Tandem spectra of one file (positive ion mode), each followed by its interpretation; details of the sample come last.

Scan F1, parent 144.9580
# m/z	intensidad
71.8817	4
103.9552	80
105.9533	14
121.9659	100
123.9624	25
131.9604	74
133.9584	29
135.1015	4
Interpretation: Likely inorganic or metal-containing ion. Confidence 0.80. Elutes at 12.1 min.

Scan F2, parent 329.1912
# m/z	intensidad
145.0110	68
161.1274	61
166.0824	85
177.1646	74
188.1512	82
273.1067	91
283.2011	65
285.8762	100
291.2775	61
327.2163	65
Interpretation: Tentative composition C19H30NaOS+. This ion alone may not settle the call. Elutes at 9.7 min.

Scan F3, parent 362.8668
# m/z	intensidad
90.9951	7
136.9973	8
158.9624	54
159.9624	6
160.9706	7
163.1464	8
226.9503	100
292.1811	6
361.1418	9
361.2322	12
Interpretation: Likely inorganic or metal-containing ion. Confidence 0.80. Elutes at 12.2 min.

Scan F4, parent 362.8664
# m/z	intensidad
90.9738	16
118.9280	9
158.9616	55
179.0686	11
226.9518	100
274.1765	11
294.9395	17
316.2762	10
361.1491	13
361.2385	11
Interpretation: Likely inorganic or metal-containing ion. Confidence 0.80. Elutes at 11.7 min.

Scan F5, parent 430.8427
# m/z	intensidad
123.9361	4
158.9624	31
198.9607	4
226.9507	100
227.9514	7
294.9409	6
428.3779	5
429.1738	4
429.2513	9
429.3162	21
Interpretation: Likely inorganic or metal-containing ion. A better scan would help confirm this. Confidence 0.70. Elutes at 12.0 min.

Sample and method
Species: Cyanobacteria
Acquired on: maXis
Preparation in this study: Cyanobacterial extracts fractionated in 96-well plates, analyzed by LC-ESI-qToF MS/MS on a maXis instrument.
Method: LC-ESI-qToF MS/MS, maXis
Data set: Cyanobacteria
